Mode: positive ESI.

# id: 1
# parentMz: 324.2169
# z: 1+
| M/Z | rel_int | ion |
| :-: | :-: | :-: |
| 205.086 | 0.148 |  |
| 150.027 | 0.063 |  |
| 149.023 | 1.000 | C8H5O3+ loss of C10H25NO |
| 69.071 | 0.049 | C5H9+ |
END
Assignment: Tentatively 2-O-(3-methylbutyl) 1-O-pentyl benzene-1,2-dicarboxylate, CCCCCOC(=O)c1ccccc1C(=O)OCCC(C)C or a related isomer (C18H26O4, [M+NH4]+). Class: Benzene and substituted derivatives. Eluted at 3.8 min.

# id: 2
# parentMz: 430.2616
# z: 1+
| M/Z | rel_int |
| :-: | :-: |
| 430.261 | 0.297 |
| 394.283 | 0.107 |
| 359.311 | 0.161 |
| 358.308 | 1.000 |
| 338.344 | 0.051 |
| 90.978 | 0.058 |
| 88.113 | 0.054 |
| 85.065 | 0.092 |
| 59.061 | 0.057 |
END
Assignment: Small ions: 88.113 C5H14N+, 59.061 C2H7N2+. Eluted at 3.8 min.

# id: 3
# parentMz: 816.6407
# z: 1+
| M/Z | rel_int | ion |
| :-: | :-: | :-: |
| 816.641 | 0.393 | C42H90NO13+ (precursor) |
| 799.610 | 0.112 |  |
| 528.956 | 0.064 |  |
| 495.488 | 0.060 |  |
| 226.798 | 0.058 |  |
| 219.174 | 1.000 | C15H23O+ |
| 184.073 | 0.107 | C9H12O4+• |
| 177.113 | 0.182 | C8H17O4+ |
| 163.111 | 0.123 | C11H15O+ |
| 133.086 | 0.340 | C6H13O3+ |
| 131.070 | 0.063 | C6H11O3+ |
| 89.060 | 0.845 | C4H9O2+ |
| 85.102 | 0.103 | C6H13+ |
| 71.086 | 0.293 | C5H11+ |
| 66.895 | 0.049 |  |
| 59.061 | 0.077 |  |
| 57.071 | 0.125 | C4H9+ |
END
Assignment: Tentatively CCCCCCCCCCCCCCCCCCOCCOCCOCCOCCOCCOCCOCCOCCOCCOCCOCCOCCO or a related isomer (C42H86O13, [M+NH4]+). Class: Organooxygen compounds. Eluted at 3.9 min.
Candidates for C42H86O13 [M+NH4]+, with the chance of each: CCCCCCCCCCCCCCCCCCOCCOCCOCCOCCOCCOCCOCCOCCOCCOCCOCCOCCO: 54%; other: 46%

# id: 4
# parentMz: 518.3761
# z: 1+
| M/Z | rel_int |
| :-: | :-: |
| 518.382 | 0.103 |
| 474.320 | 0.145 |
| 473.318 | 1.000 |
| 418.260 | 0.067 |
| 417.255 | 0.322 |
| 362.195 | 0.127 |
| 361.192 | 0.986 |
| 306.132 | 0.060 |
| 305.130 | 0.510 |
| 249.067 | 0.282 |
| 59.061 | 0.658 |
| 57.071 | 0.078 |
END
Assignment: Small ions: 59.061 C2H7N2+, 57.071 C4H9+. Eluted at 3.9 min.

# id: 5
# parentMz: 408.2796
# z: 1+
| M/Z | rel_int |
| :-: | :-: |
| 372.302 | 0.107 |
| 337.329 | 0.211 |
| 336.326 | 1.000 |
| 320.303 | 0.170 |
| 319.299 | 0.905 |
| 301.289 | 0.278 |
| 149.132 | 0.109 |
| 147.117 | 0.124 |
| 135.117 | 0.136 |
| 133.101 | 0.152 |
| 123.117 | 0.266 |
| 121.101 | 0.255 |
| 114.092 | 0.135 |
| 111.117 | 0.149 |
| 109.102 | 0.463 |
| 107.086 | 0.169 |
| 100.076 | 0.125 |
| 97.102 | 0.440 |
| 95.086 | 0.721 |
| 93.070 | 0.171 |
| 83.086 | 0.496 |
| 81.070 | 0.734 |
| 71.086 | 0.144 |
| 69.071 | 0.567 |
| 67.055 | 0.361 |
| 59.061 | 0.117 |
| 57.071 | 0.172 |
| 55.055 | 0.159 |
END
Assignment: Small ions: 149.132 C11H17+, 147.117 C11H15+, 135.117 C10H15+, 133.101 C10H13+, 123.117 C9H15+, 121.101 C9H13+, 111.117 C8H15+, 109.102 C8H13+, 107.086 C8H11+, 97.102 C7H13+, 95.086 C7H11+, 93.070 C7H9+, 83.086 C6H11+, 81.070 C6H9+, 71.086 C5H11+, 69.071 C5H9+, 67.055 C5H7+, 59.061 C2H7N2+, 57.071 C4H9+, 55.055 C4H7+. Eluted at 3.8 min.

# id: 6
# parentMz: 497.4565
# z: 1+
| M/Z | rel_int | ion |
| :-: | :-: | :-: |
| 311.258 | 0.075 | C19H35O3+ loss of C12H26O |
| 297.243 | 0.096 | C18H33O3+ |
| 147.065 | 0.228 | C6H11O4+ |
| 129.055 | 0.351 | C6H9O3+ |
| 111.044 | 0.317 | C6H7O2+ |
| 101.060 | 0.299 | C5H9O2+ |
| 99.117 | 0.057 | C7H15+ |
| 89.116 | 0.089 |  |
| 88.113 | 1.000 |  |
| 85.102 | 0.502 | C6H13+ |
| 83.050 | 0.068 | C5H7O+ |
| 71.086 | 0.671 | C5H11+ |
| 59.061 | 0.118 |  |
| 57.071 | 0.532 | C4H9+ |
END
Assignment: Composition C31H61O4+; not identified further. Class: Fatty Acyls. Eluted at 3.8 min.

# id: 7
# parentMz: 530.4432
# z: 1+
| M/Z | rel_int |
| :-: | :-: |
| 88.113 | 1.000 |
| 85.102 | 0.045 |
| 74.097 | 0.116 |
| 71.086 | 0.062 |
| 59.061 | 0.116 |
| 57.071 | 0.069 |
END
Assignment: Small ions: 88.113 C5H14N+, 74.097 C4H12N+, 71.086 C5H11+, 59.061 C2H7N2+, 57.071 C4H9+. Candidate ion formulas, none certain: C30H60NO6+ (score 0.31, explains 81%). Eluted at 3.8 min.

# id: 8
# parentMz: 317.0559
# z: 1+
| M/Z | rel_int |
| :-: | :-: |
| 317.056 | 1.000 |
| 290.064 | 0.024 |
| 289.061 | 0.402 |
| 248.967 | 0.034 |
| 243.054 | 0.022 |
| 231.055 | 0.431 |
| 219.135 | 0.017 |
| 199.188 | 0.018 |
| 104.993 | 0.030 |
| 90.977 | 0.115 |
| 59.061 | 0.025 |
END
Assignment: Losses from the precursor: C3H2O3 to 231.055. Small ions: 59.061 C2H7N2+. Eluted at 3.9 min.

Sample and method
Organism or sample type: Homo sapiens
Extract: chloroform/methanol (2:1)
Material: plasma
Data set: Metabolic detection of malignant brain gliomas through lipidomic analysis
